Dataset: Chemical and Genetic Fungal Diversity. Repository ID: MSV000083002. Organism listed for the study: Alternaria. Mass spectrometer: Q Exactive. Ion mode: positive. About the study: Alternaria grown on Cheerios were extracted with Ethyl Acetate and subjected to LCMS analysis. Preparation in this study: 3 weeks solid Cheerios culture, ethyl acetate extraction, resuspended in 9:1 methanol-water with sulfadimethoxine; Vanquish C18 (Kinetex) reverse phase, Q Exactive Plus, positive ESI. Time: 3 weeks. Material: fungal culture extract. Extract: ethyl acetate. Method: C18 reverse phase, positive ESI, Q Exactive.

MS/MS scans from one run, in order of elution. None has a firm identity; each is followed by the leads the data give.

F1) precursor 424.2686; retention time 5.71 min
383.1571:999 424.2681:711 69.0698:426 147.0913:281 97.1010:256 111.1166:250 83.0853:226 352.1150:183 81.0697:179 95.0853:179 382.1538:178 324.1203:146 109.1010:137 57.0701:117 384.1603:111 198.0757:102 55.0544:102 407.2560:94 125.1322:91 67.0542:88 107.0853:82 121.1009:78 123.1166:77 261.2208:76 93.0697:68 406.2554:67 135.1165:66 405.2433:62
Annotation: Fragments with one fitting formula: 147.0913 C9H11N2+, 135.1165 C10H15+, 125.1322 C9H17+, 123.1166 C9H15+, 121.1009 C9H13+, 111.1166 C8H15+, 109.1010 C8H13+, 107.0853 C8H11+, 97.1010 C7H13+, 95.0853 C7H11+, 93.0697 C7H9+, 83.0853 C6H11+, 81.0697 C6H9+, 69.0698 C5H9+, 67.0542 C5H7+, 57.0701 C4H9+, 55.0544 C4H7+.

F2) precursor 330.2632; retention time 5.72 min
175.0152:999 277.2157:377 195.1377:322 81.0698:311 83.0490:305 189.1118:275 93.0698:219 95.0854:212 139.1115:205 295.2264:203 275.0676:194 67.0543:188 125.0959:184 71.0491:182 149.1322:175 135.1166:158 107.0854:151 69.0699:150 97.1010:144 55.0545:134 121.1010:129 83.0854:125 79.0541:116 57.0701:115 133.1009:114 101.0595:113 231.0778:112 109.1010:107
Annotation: Ion C18H36NO4+, likely [M+NH4]+ of C18H32O4; structure open. This scan alone may not settle the call. Estimated probability 0.89.
Peak assignments: 55.0545 = C4H7+; 57.0701 = C4H9+; 67.0543 = C5H7+; 69.0699 = C5H9+; 71.0491 = C4H7O+; 79.0541 = C6H7+; 81.0698 = C6H9+; 83.0490 = C5H7O+; 83.0854 = C6H11+; 93.0698 = C7H9+; 95.0854 = C7H11+; 97.1010 = C7H13+; 101.0595 = C5H9O2+; 107.0854 = C8H11+; 109.1010 = C8H13+; 121.1010 = C9H13+; 125.0959 = C8H13O+; 133.1009 = C10H13+; 135.1166 = C10H15+; 139.1115 = C9H15O+; 149.1322 = C11H17+; 189.1118 = C9H17O4+; 277.2157 = C18H29O2+ (2 H2O + NH3 lost); 295.2264 = C18H31O3+ (H2O + NH3 lost)

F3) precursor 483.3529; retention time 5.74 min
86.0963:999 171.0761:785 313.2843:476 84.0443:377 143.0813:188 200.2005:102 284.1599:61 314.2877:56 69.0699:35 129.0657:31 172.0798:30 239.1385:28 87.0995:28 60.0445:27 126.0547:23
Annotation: Best ion formula, uncertain: C25H47N4O5+. Estimated probability 0.70.
Peak assignments: 84.0443 = C4H6NO+; 86.0963 = C5H12N+; 143.0813 = C6H11N2O2+; 171.0761 = C7H11N2O3+; 200.2005 = C12H26NO+; 284.1599 = C13H22N3O4+; 313.2843 = C18H37N2O2+

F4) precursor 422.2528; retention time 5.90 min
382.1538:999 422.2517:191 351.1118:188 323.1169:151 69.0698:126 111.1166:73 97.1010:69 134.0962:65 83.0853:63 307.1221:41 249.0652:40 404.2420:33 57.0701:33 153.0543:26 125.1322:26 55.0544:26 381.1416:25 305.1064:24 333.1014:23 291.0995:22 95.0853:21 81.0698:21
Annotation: Best ion formula, uncertain: C23H36NO6+. This scan alone may not settle the call. Much of the strong signal is not assigned to this ion.

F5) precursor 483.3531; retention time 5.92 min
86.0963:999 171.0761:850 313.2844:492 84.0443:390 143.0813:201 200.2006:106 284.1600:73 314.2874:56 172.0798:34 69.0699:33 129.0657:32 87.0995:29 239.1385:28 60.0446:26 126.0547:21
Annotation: Best ion formula, uncertain: C25H47N4O5+. Estimated probability 0.70.
Peak assignments: 84.0443 = C4H6NO+; 86.0963 = C5H12N+; 143.0813 = C6H11N2O2+; 171.0761 = C7H11N2O3+; 200.2006 = C12H26NO+; 284.1600 = C13H22N3O4+; 313.2844 = C18H37N2O2+

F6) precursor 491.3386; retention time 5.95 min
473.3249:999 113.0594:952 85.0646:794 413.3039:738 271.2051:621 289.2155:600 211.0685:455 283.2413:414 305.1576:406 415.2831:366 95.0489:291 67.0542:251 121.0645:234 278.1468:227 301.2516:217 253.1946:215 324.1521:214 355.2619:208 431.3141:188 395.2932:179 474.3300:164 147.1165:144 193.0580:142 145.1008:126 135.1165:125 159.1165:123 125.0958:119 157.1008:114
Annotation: Fragments with one fitting formula: 159.1165 C12H15+, 157.1008 C12H13+, 147.1165 C11H15+, 145.1008 C11H13+, 135.1165 C10H15+, 125.0958 C8H13O+, 121.0645 C8H9O+, 113.0594 C6H9O2+, 95.0489 C6H7O+, 85.0646 C5H9O+, 67.0542 C5H7+.

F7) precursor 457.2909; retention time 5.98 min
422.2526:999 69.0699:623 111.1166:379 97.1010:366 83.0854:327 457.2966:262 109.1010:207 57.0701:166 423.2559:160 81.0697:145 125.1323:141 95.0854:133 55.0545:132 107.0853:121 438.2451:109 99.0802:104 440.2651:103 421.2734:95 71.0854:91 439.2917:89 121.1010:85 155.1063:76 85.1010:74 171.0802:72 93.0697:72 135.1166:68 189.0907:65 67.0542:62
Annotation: Best ion formula, uncertain: C23H41N2O7+. Another ion of the same compound would help confirm this. Estimated probability 0.62.
Peak assignments: 55.0545 = C4H7+; 57.0701 = C4H9+; 67.0542 = C5H7+; 69.0699 = C5H9+; 71.0854 = C5H11+; 81.0697 = C6H9+; 83.0854 = C6H11+; 85.1010 = C6H13+; 93.0697 = C7H9+; 95.0854 = C7H11+; 97.1010 = C7H13+; 99.0802 = C6H11O+; 107.0853 = C8H11+; 109.1010 = C8H13+; 111.1166 = C8H15+; 121.1010 = C9H13+; 125.1323 = C9H17+; 135.1166 = C10H15+; 155.1063 = C9H15O2+; 171.0802 = C12H11O+; 189.0907 = C12H13O2+; 422.2526 = C23H36NO6+ (H2O + NH3 lost)

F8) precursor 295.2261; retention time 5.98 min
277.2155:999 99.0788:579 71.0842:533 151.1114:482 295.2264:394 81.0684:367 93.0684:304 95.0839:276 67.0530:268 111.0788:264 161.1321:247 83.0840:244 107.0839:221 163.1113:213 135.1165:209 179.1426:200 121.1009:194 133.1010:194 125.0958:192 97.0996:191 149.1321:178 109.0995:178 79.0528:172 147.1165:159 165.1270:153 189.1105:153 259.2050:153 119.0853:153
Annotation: Composition C18H31O3+; not identified further. This scan alone may not settle the call.

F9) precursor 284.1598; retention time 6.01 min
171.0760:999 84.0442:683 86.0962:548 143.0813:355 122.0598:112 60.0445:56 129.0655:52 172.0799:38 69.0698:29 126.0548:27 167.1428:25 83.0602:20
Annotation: Best ion formula, uncertain: C13H22N3O4+. Estimated probability 0.58.
Peak assignments: 60.0445 = C2H6NO+; 84.0442 = C4H6NO+; 86.0962 = C5H12N+; 122.0598 = C7H8NO+; 129.0655 = C5H9N2O2+; 143.0813 = C6H11N2O2+; 171.0760 = C7H11N2O3+

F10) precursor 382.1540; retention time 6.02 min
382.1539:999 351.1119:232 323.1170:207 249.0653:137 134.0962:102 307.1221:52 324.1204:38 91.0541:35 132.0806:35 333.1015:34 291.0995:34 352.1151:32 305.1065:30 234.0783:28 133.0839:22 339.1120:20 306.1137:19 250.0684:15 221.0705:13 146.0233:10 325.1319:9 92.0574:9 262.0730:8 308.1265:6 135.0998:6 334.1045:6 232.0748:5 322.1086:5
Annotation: [M+H]+ of C24H19N3O2, probably Benzomalvin-A, CN1C(=O)c2ccccc2-n2c(nc3ccccc3c2=O)C1Cc1ccccc1. Class: Pyrimidodiazepines. Estimated probability 0.87.
Candidates for C24H19N3O2 [M+H]+, with the chance of each: 0.87 Benzomalvin-A, CN1C(=O)c2ccccc2-n2c(nc3ccccc3c2=O)C1Cc1ccccc1; 0.13 other
Peak assignments: 91.0541 = C7H7+ benzyl/tropylium; 132.0806 = C9H10N+; 134.0962 = C9H12N+; 221.0705 = C14H9N2O+; 234.0783 = C15H10N2O+•; 249.0653 = C15H9N2O2+; 291.0995 = C17H13N3O2+•; 305.1065 = C22H13N2+ (C2H7NO2 lost); 307.1221 = C22H15N2+ (C2H5NO2 lost); 323.1170 = C22H15N2O+ (C2H5NO lost); 333.1015 = C23H13N2O+ (CH7NO lost); 339.1120 = C22H15N2O2+ (C2H5N lost); 351.1119 = C23H15N2O2+ (CH5N lost); 382.1539 = precursor

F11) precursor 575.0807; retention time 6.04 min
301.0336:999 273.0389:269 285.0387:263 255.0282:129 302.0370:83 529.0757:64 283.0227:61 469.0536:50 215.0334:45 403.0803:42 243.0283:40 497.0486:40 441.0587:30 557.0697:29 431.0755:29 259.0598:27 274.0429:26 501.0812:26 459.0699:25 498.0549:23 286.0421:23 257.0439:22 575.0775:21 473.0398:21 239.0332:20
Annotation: Best ion formula, uncertain: C29H19O13+. Estimated probability 0.87.
Peak assignments: 215.0334 = C12H7O4+; 273.0389 = C14H9O6+; 285.0387 = C15H9O6+; 301.0336 = C15H9O7+; 403.0803 = C23H15O7+; 529.0757 = C28H17O11+ (CH2O2 lost); 575.0775 = precursor

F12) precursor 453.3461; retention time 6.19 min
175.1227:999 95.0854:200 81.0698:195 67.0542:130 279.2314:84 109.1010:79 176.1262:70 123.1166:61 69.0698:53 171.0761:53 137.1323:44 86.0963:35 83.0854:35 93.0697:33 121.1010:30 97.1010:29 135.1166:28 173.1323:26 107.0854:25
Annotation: Best ion formula, uncertain: C29H45N2O2+. Estimated probability 0.82.
Peak assignments: 67.0542 = C5H7+; 69.0698 = C5H9+; 81.0698 = C6H9+; 95.0854 = C7H11+; 109.1010 = C8H13+; 123.1166 = C9H15+; 137.1323 = C10H17+; 175.1227 = C11H15N2+; 279.2314 = C18H31O2+

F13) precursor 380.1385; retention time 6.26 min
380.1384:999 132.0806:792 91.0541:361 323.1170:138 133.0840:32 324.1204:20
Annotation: [M+H]+ of C24H17N3O2, probably Benzomalvin B, CN1C(=O)c2ccccc2-n2c(nc3ccccc3c2=O)C1=Cc1ccccc1. Class: Pyrimidodiazepines. Estimated probability 0.73.
Candidates for C24H17N3O2 [M+H]+, with the chance of each: 0.73 Benzomalvin B, CN1C(=O)c2ccccc2-n2c(nc3ccccc3c2=O)C1=Cc1ccccc1; 0.27 other
Peak assignments: 91.0541 = C7H7+ benzyl/tropylium; 132.0806 = C9H10N+; 323.1170 = C22H15N2O+ (C2H3NO lost); 380.1384 = precursor

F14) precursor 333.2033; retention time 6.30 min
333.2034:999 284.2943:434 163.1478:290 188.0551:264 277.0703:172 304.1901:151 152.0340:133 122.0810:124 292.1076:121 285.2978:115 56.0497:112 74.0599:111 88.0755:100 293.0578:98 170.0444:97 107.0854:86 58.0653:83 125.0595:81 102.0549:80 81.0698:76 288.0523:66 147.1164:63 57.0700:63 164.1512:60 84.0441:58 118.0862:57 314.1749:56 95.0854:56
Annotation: Best ion formula, uncertain: C18H30NaO4+. This scan alone may not settle the call.

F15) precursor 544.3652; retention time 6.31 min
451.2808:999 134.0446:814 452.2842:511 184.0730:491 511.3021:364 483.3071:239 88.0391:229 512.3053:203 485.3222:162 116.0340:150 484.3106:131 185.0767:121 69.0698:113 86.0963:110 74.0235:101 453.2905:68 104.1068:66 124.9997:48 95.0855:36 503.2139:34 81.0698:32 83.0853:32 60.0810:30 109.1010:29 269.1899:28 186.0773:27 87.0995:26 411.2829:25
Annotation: Best ion formula, uncertain: C29H53NO6P+. The selected precursor is its M+2 isotope peak.

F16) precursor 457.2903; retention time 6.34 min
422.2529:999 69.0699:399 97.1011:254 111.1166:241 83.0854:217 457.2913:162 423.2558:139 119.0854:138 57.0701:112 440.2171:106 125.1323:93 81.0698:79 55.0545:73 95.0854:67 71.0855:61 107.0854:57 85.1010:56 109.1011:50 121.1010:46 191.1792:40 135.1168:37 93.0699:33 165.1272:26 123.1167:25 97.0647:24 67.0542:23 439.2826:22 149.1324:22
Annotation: Ion C23H41N2O7+, likely [M+NH4]+ of C23H37NO7; structure open. Another ion of the same compound would help confirm this. Estimated probability 0.88.
Peak assignments: 55.0545 = C4H7+; 57.0701 = C4H9+; 69.0699 = C5H9+; 71.0855 = C5H11+; 81.0698 = C6H9+; 83.0854 = C6H11+; 85.1010 = C6H13+; 95.0854 = C7H11+; 97.1011 = C7H13+; 107.0854 = C8H11+; 109.1011 = C8H13+; 111.1166 = C8H15+; 119.0854 = C9H11+; 121.1010 = C9H13+; 125.1323 = C9H17+; 191.1792 = C14H23+; 422.2529 = C23H36NO6+ (H2O + NH3 lost); 457.2913 = precursor

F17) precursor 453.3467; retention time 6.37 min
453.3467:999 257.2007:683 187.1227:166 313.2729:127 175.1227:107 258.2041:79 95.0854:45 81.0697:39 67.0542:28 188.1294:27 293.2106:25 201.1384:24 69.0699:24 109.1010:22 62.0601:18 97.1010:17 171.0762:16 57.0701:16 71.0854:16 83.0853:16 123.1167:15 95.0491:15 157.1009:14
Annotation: Best ion formula, uncertain: C29H45N2O2+. This scan alone may not settle the call. Estimated probability 0.76.
Peak assignments: 67.0542 = C5H7+; 81.0697 = C6H9+; 95.0854 = C7H11+; 175.1227 = C11H15N2+; 187.1227 = C12H15N2+; 257.2007 = C17H25N2+; 453.3467 = precursor

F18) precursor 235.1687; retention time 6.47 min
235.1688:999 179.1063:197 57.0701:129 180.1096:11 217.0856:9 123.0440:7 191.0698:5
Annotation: [M+H]+ of C15H22O2, probably 3,5-Ditert-butyl-4-hydroxybenzaldehyde, CC(C)(C)c1cc(C=O)cc(C(C)(C)C)c1O. Estimated probability 0.88.
Candidates for C15H22O2 [M+H]+, with the chance of each: 0.88 3,5-Ditert-butyl-4-hydroxybenzaldehyde, CC(C)(C)c1cc(C=O)cc(C(C)(C)C)c1O; 0.06 3,5-Di-tert-butylsalicylaldehyde, CC(C)(C)c1cc(C=O)c(O)c(C(C)(C)C)c1; 0.06 other
Peak assignments: 57.0701 = C4H9+ (piece *C(C)(C)C); 179.1063 = C11H15O2+ (piece *c1cc(C=O)cc(C(C)(C)C)c1O); 235.1688 = precursor

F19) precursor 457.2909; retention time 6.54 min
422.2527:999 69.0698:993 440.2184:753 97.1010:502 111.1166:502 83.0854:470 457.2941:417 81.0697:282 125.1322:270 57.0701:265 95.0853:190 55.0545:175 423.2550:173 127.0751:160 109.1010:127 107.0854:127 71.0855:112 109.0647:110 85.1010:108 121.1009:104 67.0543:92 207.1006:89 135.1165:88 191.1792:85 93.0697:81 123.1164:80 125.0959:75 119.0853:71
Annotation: Ion C23H41N2O7+, likely [M+NH4]+ of C23H37NO7; structure open. Another ion of the same compound would help confirm this. Estimated probability 0.72.
Peak assignments: 55.0545 = C4H7+; 57.0701 = C4H9+; 67.0543 = C5H7+; 69.0698 = C5H9+; 71.0855 = C5H11+; 81.0697 = C6H9+; 83.0854 = C6H11+; 85.1010 = C6H13+; 93.0697 = C7H9+; 95.0853 = C7H11+; 97.1010 = C7H13+; 107.0854 = C8H11+; 109.0647 = C7H9O+; 109.1010 = C8H13+; 111.1166 = C8H15+; 119.0853 = C9H11+; 121.1009 = C9H13+; 123.1164 = C9H15+; 125.0959 = C8H13O+; 125.1322 = C9H17+; 127.0751 = C7H11O2+; 135.1165 = C10H15+; 191.1792 = C14H23+; 207.1006 = C12H15O3+; 422.2527 = C23H36NO6+ (H2O + NH3 lost); 457.2941 = precursor
